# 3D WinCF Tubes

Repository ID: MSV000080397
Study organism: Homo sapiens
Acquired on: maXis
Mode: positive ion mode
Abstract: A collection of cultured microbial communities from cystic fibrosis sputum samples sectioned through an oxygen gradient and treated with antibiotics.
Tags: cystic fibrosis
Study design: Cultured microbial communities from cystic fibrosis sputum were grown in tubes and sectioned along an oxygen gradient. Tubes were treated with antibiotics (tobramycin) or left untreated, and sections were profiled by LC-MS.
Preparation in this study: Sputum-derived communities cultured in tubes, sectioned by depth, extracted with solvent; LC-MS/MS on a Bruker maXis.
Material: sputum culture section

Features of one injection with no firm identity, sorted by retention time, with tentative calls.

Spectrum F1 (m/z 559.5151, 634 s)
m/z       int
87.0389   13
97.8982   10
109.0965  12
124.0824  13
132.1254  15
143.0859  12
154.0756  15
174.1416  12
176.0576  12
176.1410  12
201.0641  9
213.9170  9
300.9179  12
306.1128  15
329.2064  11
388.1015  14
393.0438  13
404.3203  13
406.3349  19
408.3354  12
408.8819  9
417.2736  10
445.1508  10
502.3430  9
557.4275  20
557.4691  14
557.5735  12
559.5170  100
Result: Best ion formula, uncertain: C34H68N2NaO2+. This ion alone may not settle the call.

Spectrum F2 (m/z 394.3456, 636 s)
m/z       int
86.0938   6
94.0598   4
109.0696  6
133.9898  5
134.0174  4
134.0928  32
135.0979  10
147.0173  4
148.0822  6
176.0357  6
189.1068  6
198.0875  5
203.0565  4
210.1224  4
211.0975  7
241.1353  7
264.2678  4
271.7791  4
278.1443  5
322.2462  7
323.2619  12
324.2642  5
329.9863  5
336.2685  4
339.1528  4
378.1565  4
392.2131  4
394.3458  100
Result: The ion is C28H44N+. A better scan would help confirm this.

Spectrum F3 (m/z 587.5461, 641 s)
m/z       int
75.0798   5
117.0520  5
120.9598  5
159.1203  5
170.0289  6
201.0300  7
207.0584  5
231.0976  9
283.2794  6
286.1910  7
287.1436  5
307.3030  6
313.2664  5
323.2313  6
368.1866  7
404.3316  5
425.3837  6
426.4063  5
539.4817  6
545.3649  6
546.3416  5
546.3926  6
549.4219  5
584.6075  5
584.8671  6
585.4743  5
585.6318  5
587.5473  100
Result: Best ion formula, uncertain: C36H72N2NaO2+. This ion alone may not settle the call.

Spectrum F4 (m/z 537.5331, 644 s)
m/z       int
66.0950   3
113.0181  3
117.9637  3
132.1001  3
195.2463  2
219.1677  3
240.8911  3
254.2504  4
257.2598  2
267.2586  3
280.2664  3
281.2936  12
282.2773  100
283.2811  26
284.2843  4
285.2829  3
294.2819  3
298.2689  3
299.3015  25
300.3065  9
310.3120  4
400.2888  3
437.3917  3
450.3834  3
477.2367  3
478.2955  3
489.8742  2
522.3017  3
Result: Ion C34H69N2O2+, likely [M+H]+ of C34H68N2O2; structure open. A better scan would help confirm this.
Fragment ions: 281.2936: C18H37N2+; 282.2773: C18H36NO+; 310.3120: C20H40NO+
Possible structures for C34H68N2O2 [M+H]+ (probability): 0.22 N-[2-(hexadecanoylamino)ethyl]hexadecanamide, CCCCCCCCCCCCCCCC(=O)NCCNC(=O)CCCCCCCCCCCCCCC; 0.03 2-hexyl-N-[2-(2-hexyldecanoylamino)ethyl]decanamide, CCCCCCCCC(CCCCCC)C(=O)NCCNC(=O)C(CCCCCC)CCCCCCCC; 0.75 other

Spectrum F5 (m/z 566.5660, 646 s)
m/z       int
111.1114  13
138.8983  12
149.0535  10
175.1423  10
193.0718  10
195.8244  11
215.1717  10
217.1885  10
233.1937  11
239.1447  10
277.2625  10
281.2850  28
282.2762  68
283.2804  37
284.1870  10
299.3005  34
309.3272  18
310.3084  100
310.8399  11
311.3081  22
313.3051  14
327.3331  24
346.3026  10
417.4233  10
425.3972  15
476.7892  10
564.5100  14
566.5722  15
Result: Best ion formula, uncertain: C36H73N2O2+. What was isolated is the M+1 isotope of that ion.

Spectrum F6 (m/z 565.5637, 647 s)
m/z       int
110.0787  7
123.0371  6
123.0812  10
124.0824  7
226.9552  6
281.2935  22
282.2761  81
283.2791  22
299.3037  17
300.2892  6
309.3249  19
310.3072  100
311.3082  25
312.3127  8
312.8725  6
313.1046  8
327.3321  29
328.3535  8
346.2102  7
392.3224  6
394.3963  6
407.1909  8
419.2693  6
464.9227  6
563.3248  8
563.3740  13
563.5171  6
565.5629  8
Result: Best ion formula, uncertain: C36H73N2O2+.
Fragment ions: 123.0812: C8H11O+; 281.2935: C18H37N2+; 282.2761: C18H36NO+; 299.3037: C18H39N2O+; 300.2892: C18H38NO2+; 309.3249: C20H41N2+; 310.3072: C20H40NO+; 328.3535: C21H46NO+; 565.5629: precursor
Possible structures for C36H72N2O2 [M+H]+ (probability): 0.29 N-[2-(hexadecanoylamino)ethyl]octadecanamide, CCCCCCCCCCCCCCCCCC(=O)NCCNC(=O)CCCCCCCCCCCCCCC; 0.05 N-[4-(hexadecanoylamino)butyl]hexadecanamide, CCCCCCCCCCCCCCCC(=O)NCCCCNC(=O)CCCCCCCCCCCCCCC; 0.66 other

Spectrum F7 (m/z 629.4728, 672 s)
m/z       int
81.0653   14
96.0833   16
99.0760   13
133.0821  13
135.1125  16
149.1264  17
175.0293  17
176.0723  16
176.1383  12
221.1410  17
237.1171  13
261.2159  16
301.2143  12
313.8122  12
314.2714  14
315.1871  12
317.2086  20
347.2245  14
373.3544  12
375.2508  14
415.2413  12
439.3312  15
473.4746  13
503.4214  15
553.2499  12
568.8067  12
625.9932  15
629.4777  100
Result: Best ion formula, uncertain: C37H66NaO6+. This ion alone may not settle the call. Much of the strong signal is not assigned to this ion.

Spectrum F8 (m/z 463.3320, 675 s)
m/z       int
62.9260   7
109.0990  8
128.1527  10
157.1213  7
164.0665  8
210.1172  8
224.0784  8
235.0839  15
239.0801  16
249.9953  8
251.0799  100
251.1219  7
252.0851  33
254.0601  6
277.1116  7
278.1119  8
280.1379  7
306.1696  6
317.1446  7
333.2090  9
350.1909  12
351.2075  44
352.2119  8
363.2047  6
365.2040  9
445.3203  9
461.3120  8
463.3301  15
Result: Best ion formula, uncertain: C30H43N2O2+.
Fragment ions: 157.1213: C9H17O2+; 235.0839: C15H11N2O+; 239.0801: C14H11N2O2+; 251.0799: C15H11N2O2+; 351.2075: C22H27N2O2+ loss of C8H16; 363.2047: C23H27N2O2+ loss of C7H16; 445.3203: C30H41N2O+ loss of H2O; 463.3301: precursor
Possible structures for C30H42N2O2 [M+H]+ (probability): 0.20 1,4-bis(2-ethylhexylamino)anthracene-9,10-dione, CCCCC(CC)CNc1ccc(NCC(CC)CCCC)c2c1C(=O)c1ccccc1C2=O; 0.09 1,4-bis(octylamino)anthracene-9,10-dione, CCCCCCCCNc1ccc(NCCCCCCCC)c2c1C(=O)c1ccccc1C2=O; 0.05 1-(2-ethylhexylamino)-4-(octylamino)anthracene-9,10-dione, CCCCCCCCNc1ccc(NCC(CC)CCCC)c2c1C(=O)c1ccccc1C2=O; 0.04 7-(dioctylamino)-3-pyridin-4-ylchromen-2-one, CCCCCCCCN(CCCCCCCC)c1ccc2cc(-c3ccncc3)c(=O)oc2c1; 0.03 1,5-bis(octylamino)anthracene-9,10-dione, CCCCCCCCNc1cccc2c1C(=O)c1cccc(NCCCCCCCC)c1C2=O; 0.59 other

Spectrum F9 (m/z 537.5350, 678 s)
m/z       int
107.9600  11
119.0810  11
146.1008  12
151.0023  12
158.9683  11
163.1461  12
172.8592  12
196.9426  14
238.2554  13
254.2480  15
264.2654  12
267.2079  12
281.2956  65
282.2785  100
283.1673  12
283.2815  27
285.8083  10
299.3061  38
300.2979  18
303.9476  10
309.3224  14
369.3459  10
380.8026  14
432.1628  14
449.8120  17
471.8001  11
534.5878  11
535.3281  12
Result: Best ion formula, uncertain: C34H69N2O2+.

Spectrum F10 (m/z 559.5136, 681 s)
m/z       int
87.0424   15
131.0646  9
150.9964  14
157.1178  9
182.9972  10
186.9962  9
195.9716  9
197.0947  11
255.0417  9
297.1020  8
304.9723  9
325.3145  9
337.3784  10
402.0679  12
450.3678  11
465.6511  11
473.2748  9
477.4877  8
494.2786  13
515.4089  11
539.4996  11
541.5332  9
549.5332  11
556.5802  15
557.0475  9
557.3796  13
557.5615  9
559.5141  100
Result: Best ion formula, uncertain: C34H68N2NaO2+. This ion alone may not settle the call.

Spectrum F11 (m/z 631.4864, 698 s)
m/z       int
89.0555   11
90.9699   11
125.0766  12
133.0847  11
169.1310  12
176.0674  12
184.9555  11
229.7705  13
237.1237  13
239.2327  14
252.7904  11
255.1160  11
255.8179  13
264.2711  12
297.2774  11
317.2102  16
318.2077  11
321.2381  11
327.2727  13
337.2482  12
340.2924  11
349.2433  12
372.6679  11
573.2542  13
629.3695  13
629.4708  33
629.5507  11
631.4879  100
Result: Best ion formula, uncertain: C37H68NaO6+. This ion alone may not settle the call.

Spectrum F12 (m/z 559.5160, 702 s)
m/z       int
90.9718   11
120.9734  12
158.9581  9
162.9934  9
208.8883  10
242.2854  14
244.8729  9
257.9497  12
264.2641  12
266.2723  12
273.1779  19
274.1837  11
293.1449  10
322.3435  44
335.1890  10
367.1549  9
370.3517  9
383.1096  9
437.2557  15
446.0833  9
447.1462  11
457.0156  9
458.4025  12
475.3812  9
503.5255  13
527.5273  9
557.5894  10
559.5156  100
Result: Best ion formula, uncertain: C34H68N2NaO2+. This ion alone may not settle the call.

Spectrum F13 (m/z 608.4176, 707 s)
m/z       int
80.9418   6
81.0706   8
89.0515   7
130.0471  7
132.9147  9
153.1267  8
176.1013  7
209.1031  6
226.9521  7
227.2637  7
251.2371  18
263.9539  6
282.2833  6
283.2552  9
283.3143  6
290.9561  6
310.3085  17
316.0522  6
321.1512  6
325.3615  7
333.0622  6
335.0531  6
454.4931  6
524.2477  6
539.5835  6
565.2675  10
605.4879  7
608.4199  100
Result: Best ion formula, uncertain: C38H55N3NaO2+. This ion alone may not settle the call.

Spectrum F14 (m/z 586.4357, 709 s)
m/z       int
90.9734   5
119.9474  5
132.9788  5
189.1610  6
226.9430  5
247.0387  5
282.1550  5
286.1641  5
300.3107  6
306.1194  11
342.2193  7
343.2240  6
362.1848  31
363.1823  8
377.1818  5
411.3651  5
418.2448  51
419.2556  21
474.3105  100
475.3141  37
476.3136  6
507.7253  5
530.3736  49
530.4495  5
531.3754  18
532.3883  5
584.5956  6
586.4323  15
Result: Best ion formula, uncertain: C38H56N3O2+. A better scan would help confirm this.
Fragment ions: 362.1848: C22H24N3O2+; 418.2448: C26H32N3O2+ loss of C12H24; 474.3105: C30H40N3O2+ loss of C8H16; 530.3736: C34H48N3O2+ loss of C4H8; 530.4495: C36H56N3+ loss of C2O2; 532.3883: C34H50N3O2+ loss of C4H6; 586.4323: precursor

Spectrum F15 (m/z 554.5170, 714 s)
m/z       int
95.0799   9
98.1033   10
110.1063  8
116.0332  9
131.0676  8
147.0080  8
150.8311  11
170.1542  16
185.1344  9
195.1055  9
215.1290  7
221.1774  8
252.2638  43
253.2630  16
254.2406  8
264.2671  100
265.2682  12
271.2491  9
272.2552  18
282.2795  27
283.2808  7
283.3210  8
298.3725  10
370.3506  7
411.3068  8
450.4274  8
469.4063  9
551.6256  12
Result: Likely the lipid Cer 34:1;O3 (C34H67NO4, [M+H]+).
Fragment ions: 116.0332: C4H6NO3+; 170.1542: C10H20NO+; 264.2671: C18H34N+; 272.2552: C16H34NO2+; 282.2795: C18H36NO+; 450.4274: C29H56NO2+ loss of C5H12O2

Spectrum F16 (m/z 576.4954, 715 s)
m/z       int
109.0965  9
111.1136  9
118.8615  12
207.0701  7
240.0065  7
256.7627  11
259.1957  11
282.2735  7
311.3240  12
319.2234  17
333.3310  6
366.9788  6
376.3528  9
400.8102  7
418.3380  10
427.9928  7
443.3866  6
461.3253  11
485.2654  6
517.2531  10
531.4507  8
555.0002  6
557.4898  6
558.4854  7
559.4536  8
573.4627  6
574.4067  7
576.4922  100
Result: Best ion formula, uncertain: C34H67NNaO4+. This ion alone may not settle the call.

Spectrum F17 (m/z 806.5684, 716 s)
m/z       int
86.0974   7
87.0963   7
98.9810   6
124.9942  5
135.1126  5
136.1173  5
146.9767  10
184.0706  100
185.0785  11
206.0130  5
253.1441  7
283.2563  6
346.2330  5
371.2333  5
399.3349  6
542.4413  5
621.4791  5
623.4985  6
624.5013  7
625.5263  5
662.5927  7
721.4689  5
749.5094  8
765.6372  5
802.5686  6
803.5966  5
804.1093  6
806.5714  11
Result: The ion is C46H81NO8P+.

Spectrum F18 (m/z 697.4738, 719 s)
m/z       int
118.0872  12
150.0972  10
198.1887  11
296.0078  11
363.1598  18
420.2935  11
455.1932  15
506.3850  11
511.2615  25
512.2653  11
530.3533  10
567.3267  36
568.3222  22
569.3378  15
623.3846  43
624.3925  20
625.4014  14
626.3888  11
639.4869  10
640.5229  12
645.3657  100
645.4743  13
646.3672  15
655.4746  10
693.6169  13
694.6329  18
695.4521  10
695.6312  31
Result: Best ion formula, uncertain: C37H71NaO8P+. This ion alone may not settle the call. Much of the strong signal is not assigned to this ion.

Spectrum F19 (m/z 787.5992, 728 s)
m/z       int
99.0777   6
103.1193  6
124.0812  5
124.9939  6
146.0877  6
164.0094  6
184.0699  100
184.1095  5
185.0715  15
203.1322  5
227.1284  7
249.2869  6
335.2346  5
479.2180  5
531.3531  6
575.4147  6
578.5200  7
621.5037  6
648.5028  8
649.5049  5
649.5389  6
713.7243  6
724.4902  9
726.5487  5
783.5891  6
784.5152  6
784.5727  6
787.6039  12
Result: Best ion formula, uncertain: C43H84N2O8P+. A better scan would help confirm this.
